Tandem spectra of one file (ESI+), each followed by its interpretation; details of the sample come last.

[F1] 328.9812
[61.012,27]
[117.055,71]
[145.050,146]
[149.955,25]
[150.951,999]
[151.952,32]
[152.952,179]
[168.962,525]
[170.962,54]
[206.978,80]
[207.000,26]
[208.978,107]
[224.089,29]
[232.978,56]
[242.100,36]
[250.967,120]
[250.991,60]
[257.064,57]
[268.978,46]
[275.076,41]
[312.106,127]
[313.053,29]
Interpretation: Likely inorganic or metal-containing ion. Estimated probability 0.80. RT = 1.8 min

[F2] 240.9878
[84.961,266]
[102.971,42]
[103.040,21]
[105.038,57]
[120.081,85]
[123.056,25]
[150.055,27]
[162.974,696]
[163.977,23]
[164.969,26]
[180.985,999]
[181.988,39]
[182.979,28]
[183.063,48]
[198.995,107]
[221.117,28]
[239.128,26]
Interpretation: Likely inorganic or metal-containing ion. Estimated probability 0.80. RT = 1.8 min

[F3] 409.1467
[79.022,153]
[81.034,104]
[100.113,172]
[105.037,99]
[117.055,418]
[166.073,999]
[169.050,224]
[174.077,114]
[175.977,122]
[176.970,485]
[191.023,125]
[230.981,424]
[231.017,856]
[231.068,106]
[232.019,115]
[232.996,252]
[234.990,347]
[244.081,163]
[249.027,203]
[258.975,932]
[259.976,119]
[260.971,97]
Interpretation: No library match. Formula: undetermined. Small ions: 117.055 C5H9O3+, 100.113 C6H14N+, 81.034 C5H5O+. RT = 1.8 min

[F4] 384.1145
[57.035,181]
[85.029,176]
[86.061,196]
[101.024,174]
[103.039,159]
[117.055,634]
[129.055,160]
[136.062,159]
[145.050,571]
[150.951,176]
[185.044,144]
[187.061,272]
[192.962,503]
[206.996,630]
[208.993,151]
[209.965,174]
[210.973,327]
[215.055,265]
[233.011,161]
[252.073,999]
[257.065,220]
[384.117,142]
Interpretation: [M+H]+ of C14H17N5O8; a weak lead is S-N6-succinyladenosine, O=C(O)CC(Nc1ncnc2c1ncn2C1OC(CO)C(O)C1O)C(=O)O or something close to it. Estimated probability 0.57. RT = 1.7 min.
Assigned peaks: m/z 57.035 C3H5O+; m/z 85.029 C4H5O2+; m/z 86.061 C4H8NO+; m/z 101.024 C4H5O3+; m/z 103.039 C4H7O3+; m/z 117.055 C5H9O3+; m/z 129.055 C6H9O3+; m/z 136.062 C5H6N5+; m/z 145.050 C6H9O4+; m/z 185.044 C6H7N3O4+•; m/z 187.061 C8H11O5+; m/z 215.055 C9H11O6+; m/z 252.073 C9H10N5O4+; m/z 384.117 C14H18N5O8+ precursor
Chance of each structure for C14H17N5O8 [M+H]+: S-N6-succinyladenosine, O=C(O)CC(Nc1ncnc2c1ncn2C1OC(CO)C(O)C1O)C(=O)O: 0.43; something else: 0.57

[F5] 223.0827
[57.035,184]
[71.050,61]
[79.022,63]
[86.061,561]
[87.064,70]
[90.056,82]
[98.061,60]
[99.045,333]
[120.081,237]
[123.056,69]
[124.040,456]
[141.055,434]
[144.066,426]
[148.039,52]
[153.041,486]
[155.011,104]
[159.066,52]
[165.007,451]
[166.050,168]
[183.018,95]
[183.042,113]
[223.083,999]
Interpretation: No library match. Candidate ion formulas, none certain: C9H11N4O3+ (score 0.61, explains 68%). If right, neutral C9H10N4O3, [M+H]+. Under C9H11N4O3+: fragments: 166.050 C8H8NO3+, 153.041 C5H5N4O2+, 148.039 C8H6NO2+, 141.055 C7H9O3+, 124.040 C6H6NO2+, 123.056 C6H7N2O+, 120.081 C8H10N+, 99.045 C5H7O2+, 98.061 C5H8NO+, 90.056 C3H8NO2+, 86.061 C4H8NO+, 71.050 C4H7O+. RT = 1.7 min

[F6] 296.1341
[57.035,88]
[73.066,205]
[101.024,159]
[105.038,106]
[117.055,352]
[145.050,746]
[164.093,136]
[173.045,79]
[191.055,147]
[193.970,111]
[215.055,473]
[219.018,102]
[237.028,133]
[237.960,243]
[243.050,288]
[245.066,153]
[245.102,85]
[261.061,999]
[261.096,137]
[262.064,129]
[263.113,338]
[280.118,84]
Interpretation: Likely formula C11H18O8 ([M+NH4]+, ion C11H22NO8+). RT = 1.8 min

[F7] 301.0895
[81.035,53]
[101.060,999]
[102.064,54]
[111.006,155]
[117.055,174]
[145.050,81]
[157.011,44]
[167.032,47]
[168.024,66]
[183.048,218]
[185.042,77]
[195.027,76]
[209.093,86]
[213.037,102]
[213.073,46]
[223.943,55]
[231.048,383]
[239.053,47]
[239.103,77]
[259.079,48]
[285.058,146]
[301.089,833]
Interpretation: Likely formula C11H18O8 ([M+Na]+, ion C11H18NaO8+). This ion alone may not settle the call. Estimated probability 0.73. RT = 1.8 min.
Assigned peaks: m/z 81.035 C5H5O+; m/z 101.060 C5H9O2+; m/z 111.006 C3H4NaO3+; m/z 117.055 C5H9O3+; m/z 145.050 C6H9O4+; m/z 157.011 C4H6NaO5+; m/z 167.032 C6H8NaO4+; m/z 185.042 C6H10NaO5+; m/z 195.027 C7H8NaO5+; m/z 213.037 C7H10NaO6+ (loss of C4H8O2); m/z 213.073 C8H14NaO5+ (loss of C3H4O3); m/z 231.048 C7H12NaO7+ (loss of C4H6O); m/z 239.053 C9H12NaO6+ (loss of C2H6O2); m/z 259.079 C9H16NaO7+ (loss of C2H2O); m/z 285.058 C10H14NaO8+ (loss of CH4); m/z 301.089 C11H18NaO8+ precursor

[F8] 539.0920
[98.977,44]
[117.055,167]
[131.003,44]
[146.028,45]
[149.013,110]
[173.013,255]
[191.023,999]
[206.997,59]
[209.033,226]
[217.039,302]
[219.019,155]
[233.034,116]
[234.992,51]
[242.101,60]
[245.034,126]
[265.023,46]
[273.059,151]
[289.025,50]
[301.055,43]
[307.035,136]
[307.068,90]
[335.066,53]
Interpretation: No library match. Candidate ion formulas, none certain: C16H29O16P2+ (score 0.20, explains 100%); C21H25NaO13P+ (score 0.15, explains 100%). Small ions: 117.055 C5H9O3+. RT = 1.8 min

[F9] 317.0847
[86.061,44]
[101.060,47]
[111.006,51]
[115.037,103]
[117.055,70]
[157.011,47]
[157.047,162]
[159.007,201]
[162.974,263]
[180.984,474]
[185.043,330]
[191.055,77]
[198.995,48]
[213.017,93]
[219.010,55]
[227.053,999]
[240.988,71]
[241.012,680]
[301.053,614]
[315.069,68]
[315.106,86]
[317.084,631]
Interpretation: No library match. Formula: undetermined. Losses from the precursor: C5H8O4 to 185.043. Small ions: 117.055 C5H9O3+. RT = 1.8 min

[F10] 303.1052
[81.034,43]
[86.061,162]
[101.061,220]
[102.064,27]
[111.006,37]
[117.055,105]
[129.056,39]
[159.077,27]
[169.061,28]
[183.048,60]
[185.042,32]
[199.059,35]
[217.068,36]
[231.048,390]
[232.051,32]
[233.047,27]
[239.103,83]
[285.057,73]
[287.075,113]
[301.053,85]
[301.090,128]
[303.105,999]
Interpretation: Likely formula C11H20O8 ([M+Na]+, ion C11H20NaO8+). Estimated probability 0.70. RT = 1.8 min.
Assigned peaks: m/z 81.034 C5H5O+; m/z 101.061 C5H9O2+; m/z 111.006 C3H4NaO3+; m/z 117.055 C5H9O3+; m/z 129.056 C6H9O3+; m/z 185.042 C6H10NaO5+; m/z 199.059 C7H12NaO5+; m/z 217.068 C7H14NaO6+ (loss of C4H6O2); m/z 231.048 C7H12NaO7+ (loss of C4H8O); m/z 287.075 C10H16NaO8+ (loss of CH4); m/z 303.105 C11H20NaO8+ precursor

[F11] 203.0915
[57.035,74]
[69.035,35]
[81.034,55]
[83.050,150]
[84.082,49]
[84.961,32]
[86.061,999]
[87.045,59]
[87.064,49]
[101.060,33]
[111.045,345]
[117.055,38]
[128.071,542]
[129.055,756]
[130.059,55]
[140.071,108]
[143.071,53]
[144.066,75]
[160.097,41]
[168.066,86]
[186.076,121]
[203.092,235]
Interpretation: Ion formula probably C9H15O5+. This ion alone may not settle the call. Much of the strong signal is not assigned to this ion. RT = 1.8 min

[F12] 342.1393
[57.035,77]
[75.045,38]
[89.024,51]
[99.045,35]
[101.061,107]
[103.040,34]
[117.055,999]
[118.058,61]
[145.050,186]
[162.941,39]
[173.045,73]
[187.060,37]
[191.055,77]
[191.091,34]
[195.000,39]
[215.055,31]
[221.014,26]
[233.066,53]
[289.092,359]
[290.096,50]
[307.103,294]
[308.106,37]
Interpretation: Likely formula C12H20O10 ([M+NH4]+, ion C12H24NO10+). Estimated probability 0.81. RT = 1.8 min.
Assigned peaks: m/z 89.024 C3H5O3+; m/z 101.061 C5H9O2+; m/z 117.055 C5H9O3+; m/z 145.050 C6H9O4+; m/z 173.045 C7H9O5+; m/z 191.055 C7H11O6+; m/z 233.066 C9H13O7+; m/z 289.092 C12H17O8+ (loss of 2 H2O + NH3); m/z 307.103 C12H19O9+ (loss of H2O + NH3)

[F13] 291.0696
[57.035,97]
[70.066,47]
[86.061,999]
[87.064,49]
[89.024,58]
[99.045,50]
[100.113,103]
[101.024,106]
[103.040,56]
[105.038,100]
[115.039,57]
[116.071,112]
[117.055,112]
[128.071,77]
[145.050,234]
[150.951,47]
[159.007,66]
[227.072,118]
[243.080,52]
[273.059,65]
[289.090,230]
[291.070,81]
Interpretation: Ion formula probably C11H15O9+. May be an in-source fragment. Much of the strong signal is not assigned to this ion. RT = 1.7 min

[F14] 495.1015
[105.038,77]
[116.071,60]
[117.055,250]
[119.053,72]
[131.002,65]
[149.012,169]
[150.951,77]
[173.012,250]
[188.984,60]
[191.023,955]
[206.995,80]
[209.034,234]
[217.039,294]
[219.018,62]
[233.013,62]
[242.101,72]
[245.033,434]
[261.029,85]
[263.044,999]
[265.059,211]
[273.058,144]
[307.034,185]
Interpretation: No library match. Formula: undetermined. Small ions: 117.055 C5H9O3+, 116.071 C5H10NO2+. RT = 1.8 min

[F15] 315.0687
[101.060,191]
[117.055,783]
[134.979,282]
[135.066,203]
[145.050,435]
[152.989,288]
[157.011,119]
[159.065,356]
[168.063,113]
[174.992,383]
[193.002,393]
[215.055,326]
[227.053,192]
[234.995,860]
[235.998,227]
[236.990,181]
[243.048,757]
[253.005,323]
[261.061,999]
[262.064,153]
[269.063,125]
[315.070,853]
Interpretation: Likely formula C11H16O9 ([M+Na]+, ion C11H16NaO9+). Estimated probability 0.84. RT = 1.8 min.
Assigned peaks: m/z 101.060 C5H9O2+; m/z 117.055 C5H9O3+; m/z 135.066 C5H11O4+; m/z 145.050 C6H9O4+; m/z 157.011 C4H6NaO5+; m/z 159.065 C7H11O4+; m/z 215.055 C9H11O6+; m/z 227.053 C8H12NaO6+ (loss of C3H4O3); m/z 243.048 C8H12NaO7+ (loss of C3H4O2); m/z 261.061 C10H13O8+ (loss of CH3NaO); m/z 269.063 C10H14NaO7+ (loss of CH2O2); m/z 315.070 C11H16NaO9+ precursor

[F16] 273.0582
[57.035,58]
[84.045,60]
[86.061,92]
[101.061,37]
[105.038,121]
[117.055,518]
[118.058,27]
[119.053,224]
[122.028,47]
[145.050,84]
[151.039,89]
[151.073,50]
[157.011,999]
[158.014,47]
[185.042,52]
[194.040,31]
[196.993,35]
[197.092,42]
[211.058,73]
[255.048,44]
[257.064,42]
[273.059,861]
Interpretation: Likely formula C9H14O8 ([M+Na]+, ion C9H14NaO8+). A better scan would help confirm this. Estimated probability 0.87. RT = 1.7 min.
Assigned peaks: m/z 117.055 C5H9O3+; m/z 145.050 C6H9O4+; m/z 151.039 C8H7O3+; m/z 151.073 C7H12NaO2+; m/z 157.011 C4H6NaO5+; m/z 185.042 C6H10NaO5+ (loss of C3H4O3); m/z 211.058 C8H12NaO5+ (loss of CH2O3); m/z 255.048 C9H12NaO7+ (loss of H2O); m/z 273.059 C9H14NaO8+ precursor

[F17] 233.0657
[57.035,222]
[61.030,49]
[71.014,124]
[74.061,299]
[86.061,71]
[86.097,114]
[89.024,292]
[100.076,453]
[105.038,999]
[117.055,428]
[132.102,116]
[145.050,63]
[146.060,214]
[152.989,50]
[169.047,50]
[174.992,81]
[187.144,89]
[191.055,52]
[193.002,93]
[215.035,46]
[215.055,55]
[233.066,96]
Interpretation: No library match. Formula: undetermined. Losses from the precursor: C6H10O5 to 71.014, C6H8O6 to 57.035. Small ions: 117.055 C5H9O3+, 89.024 C3H5O3+, 86.061 C4H8NO+. RT = 1.8 min

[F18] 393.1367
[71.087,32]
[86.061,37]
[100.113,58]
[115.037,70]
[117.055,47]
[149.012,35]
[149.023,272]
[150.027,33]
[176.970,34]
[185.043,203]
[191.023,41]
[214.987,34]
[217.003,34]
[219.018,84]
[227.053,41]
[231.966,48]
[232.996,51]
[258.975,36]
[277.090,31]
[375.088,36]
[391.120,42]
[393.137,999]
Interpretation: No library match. Formula: undetermined. Small ions: 117.055 C5H9O3+, 100.113 C6H14N+, 86.061 C4H8NO+. RT = 1.8 min

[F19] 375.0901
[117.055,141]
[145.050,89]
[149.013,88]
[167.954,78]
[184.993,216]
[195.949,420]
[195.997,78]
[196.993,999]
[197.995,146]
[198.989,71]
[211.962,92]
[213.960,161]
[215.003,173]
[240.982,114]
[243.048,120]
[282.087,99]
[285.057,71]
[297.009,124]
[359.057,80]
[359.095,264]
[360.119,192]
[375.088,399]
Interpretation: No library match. Formula: undetermined. Losses from the precursor: C5H8O4 to 243.048. Small ions: 117.055 C5H9O3+. RT = 1.8 min

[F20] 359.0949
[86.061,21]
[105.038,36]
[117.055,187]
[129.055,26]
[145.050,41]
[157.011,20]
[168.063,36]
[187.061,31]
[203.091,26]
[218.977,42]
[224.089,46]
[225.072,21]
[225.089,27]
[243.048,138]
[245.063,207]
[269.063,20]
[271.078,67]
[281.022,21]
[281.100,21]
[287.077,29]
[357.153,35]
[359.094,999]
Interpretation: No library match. Formula: undetermined. Small ions: 117.055 C5H9O3+, 86.061 C4H8NO+. RT = 1.8 min

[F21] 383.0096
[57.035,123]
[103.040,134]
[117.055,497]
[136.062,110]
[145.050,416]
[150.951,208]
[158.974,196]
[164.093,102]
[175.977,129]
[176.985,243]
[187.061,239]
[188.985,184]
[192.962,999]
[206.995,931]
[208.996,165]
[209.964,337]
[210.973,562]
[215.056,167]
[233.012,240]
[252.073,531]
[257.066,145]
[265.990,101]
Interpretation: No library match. Formula: undetermined. Small ions: 117.055 C5H9O3+, 103.040 C4H7O3+. RT = 1.8 min

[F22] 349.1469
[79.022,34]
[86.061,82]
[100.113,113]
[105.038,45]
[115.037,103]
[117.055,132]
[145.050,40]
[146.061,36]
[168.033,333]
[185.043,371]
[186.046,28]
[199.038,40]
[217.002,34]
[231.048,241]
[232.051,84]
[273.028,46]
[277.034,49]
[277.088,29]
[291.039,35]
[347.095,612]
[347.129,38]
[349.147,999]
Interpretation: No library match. Formula: undetermined. Small ions: 117.055 C5H9O3+, 100.113 C6H14N+, 86.061 C4H8NO+. RT = 1.8 min

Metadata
Source: Fusarium fujikuroi
Instrument: Q Exactive
Material: culture extract
Treatment: unconditioned medium control
Medium: high-nitrogen ICI medium (60 mM NH4NO3)
Title: Fusarium
MassIVE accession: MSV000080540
